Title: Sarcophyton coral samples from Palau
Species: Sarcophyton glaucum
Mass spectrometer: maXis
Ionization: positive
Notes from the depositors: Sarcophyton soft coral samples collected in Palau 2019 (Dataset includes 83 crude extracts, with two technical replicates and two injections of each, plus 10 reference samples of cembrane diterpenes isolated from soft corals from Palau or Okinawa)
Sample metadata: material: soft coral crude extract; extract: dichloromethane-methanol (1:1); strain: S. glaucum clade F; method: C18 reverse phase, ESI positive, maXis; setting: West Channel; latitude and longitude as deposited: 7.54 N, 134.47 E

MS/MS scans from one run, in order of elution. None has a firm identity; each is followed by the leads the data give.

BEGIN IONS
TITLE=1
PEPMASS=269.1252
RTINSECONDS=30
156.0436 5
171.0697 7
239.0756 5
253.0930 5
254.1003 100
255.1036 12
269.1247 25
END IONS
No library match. Tentative formulas, best first: C11H17N4O4+ (57% of fragment height).

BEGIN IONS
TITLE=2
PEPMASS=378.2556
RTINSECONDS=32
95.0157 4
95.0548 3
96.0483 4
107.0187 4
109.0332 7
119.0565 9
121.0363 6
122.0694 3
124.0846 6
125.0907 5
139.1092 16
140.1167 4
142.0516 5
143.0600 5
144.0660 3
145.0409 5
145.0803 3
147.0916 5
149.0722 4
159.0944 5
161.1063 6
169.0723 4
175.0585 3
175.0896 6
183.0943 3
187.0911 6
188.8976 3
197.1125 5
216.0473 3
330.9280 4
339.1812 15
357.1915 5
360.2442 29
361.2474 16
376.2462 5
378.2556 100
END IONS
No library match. No confident formula. Mass differences fit H2O to 360.2442. By mass alone: 169.0723 C6H9N4O2+, 147.0916 C9H11N2+, 144.0660 C6H10NO3+, 143.0600 C9H7N2+.

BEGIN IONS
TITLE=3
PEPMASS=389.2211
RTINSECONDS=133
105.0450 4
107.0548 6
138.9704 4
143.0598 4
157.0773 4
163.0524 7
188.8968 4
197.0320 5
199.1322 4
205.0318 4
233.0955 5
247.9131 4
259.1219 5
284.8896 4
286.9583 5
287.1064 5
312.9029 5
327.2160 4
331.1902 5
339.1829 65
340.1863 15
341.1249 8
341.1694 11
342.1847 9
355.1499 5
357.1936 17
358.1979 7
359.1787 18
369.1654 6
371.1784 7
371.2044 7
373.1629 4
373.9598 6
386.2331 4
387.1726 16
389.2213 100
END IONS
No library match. No confident formula. Mass differences fit CH4O to 357.1936. By mass alone: 143.0598 C9H7N2+, 105.0450 C6H5N2+.

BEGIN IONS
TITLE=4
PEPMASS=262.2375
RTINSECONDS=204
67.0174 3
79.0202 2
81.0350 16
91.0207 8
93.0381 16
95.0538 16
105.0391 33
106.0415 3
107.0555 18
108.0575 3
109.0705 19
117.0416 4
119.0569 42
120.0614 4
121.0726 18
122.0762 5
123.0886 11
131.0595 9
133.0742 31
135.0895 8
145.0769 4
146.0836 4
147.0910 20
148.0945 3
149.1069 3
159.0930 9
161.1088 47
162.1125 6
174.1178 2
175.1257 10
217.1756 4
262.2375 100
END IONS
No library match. No confident formula.

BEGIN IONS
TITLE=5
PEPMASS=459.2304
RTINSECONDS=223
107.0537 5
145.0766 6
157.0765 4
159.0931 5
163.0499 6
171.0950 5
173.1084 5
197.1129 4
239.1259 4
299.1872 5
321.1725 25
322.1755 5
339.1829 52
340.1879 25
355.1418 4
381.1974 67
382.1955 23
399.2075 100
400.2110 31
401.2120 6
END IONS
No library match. No confident formula. Mass differences fit C2H4O2 to 399.2075. By mass alone: 145.0766 C9H9N2+.

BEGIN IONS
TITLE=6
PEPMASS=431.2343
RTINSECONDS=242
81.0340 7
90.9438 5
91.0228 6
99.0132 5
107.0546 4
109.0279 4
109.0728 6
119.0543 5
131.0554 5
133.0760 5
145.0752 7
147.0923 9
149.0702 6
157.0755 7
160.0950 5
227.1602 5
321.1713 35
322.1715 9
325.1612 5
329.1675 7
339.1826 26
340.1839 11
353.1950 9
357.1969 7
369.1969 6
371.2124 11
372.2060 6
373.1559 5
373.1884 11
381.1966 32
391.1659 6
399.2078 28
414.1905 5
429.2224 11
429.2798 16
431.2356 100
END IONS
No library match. Tentative formulas, best first: C27H31N2O3+ (56% of fragment height). Mass differences fit CH4O to 399.2078, C2H4O2 to 371.2124. By mass alone: 157.0755 C10H9N2+, 133.0760 C8H9N2+, 81.0340 C5H5O+.

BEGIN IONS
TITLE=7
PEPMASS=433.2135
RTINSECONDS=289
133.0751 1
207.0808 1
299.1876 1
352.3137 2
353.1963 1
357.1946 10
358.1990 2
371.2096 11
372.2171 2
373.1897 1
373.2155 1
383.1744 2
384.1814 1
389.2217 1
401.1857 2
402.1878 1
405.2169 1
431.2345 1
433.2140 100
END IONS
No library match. Tentative formulas, best first: C26H29N2O4+ (63% of fragment height). Mass differences fit CH4O to 401.1857.

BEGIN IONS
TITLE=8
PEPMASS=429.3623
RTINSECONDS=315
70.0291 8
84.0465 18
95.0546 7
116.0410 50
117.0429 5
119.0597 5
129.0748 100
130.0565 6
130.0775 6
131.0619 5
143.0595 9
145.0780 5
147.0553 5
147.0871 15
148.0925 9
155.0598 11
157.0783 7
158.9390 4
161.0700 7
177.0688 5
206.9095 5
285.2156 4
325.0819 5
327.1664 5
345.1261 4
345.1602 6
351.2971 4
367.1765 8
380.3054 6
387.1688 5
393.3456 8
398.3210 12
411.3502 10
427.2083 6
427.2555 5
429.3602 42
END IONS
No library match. No confident formula. Mass differences fit H2O to 411.3502. By mass alone: 70.0291 C3H4NO+.

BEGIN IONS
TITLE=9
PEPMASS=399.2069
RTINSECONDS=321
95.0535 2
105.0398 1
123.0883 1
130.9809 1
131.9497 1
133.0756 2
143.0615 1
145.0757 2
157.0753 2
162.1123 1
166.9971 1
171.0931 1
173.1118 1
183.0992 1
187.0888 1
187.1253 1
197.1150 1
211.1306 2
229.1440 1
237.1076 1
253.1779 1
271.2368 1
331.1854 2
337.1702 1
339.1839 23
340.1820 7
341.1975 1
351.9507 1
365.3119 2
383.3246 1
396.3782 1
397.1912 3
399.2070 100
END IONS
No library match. No confident formula. Mass differences fit C2H4O2 to 339.1839. By mass alone: 145.0757 C9H9N2+, 133.0756 C8H9N2+.

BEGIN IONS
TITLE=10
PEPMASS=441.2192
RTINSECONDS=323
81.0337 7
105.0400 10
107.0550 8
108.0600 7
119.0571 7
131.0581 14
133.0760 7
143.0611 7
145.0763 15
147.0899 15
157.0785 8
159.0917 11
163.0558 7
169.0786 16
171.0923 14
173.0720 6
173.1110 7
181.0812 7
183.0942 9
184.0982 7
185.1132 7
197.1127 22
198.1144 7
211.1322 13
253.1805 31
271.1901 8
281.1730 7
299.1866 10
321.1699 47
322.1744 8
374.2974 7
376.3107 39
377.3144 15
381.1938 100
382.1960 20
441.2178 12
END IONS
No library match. No confident formula. By mass alone: 159.0917 C10H11N2+, 145.0763 C9H9N2+, 133.0760 C8H9N2+, 81.0337 C5H5O+.

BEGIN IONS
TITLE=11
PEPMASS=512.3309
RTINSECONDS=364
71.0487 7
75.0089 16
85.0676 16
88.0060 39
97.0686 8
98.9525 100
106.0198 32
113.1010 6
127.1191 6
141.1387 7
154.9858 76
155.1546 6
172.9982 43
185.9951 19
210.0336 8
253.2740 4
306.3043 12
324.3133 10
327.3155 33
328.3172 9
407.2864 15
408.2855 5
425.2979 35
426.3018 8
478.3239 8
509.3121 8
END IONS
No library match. No confident formula. By mass alone: 155.1546 C9H19N2+, 141.1387 C8H17N2+.

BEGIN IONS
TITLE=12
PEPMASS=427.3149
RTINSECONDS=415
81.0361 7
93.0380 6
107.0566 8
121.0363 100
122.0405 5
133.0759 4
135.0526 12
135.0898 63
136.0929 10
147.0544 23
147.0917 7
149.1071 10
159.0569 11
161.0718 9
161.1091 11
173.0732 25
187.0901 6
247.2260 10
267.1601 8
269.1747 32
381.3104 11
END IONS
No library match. No confident formula. By mass alone: 149.1071 C9H13N2+, 147.0917 C9H11N2+.

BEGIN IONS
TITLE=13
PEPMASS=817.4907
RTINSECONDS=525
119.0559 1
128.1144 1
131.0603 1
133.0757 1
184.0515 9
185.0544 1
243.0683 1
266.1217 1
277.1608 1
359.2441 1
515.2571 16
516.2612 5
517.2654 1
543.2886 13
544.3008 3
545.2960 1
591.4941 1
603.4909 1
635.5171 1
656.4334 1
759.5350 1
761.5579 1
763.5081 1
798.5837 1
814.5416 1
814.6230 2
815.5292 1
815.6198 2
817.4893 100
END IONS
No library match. No confident formula. By mass alone: 133.0757 C8H9N2+, 131.0603 C8H7N2+.

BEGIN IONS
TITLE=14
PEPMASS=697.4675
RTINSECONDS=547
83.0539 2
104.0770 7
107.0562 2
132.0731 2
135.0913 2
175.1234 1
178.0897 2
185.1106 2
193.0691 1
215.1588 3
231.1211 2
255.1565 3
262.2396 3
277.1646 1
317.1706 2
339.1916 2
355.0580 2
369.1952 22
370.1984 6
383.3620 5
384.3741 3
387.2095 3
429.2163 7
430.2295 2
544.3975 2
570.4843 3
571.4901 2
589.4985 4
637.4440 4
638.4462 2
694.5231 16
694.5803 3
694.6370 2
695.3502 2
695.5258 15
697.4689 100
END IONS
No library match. No confident formula. Mass differences fit C2H4O2 to 637.4440. By mass alone: 135.0913 C8H11N2+.

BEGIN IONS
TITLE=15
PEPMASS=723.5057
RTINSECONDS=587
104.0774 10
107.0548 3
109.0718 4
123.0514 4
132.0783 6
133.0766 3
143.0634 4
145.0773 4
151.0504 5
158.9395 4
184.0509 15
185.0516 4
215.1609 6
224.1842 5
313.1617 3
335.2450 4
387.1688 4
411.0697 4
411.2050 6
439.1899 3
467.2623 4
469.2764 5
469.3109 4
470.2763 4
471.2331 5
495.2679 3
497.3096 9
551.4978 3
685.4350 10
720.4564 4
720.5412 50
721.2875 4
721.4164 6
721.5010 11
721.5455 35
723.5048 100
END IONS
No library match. No confident formula. By mass alone: 133.0766 C8H9N2+.

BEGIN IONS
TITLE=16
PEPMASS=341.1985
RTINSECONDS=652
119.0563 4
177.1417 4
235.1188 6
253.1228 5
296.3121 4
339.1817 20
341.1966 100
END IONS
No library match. Tentative formulas, best first: C19H25N4O2+ (73% of fragment height).

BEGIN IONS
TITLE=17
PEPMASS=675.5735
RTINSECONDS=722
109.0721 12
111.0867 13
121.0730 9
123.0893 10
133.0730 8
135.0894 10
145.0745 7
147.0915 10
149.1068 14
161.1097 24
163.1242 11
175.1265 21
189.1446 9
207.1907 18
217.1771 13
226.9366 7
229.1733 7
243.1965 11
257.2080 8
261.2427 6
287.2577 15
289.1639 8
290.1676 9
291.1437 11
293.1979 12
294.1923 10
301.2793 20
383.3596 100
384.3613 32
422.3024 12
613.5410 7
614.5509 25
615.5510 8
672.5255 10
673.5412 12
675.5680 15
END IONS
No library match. No confident formula. By mass alone: 149.1068 C9H13N2+, 147.0915 C9H11N2+.
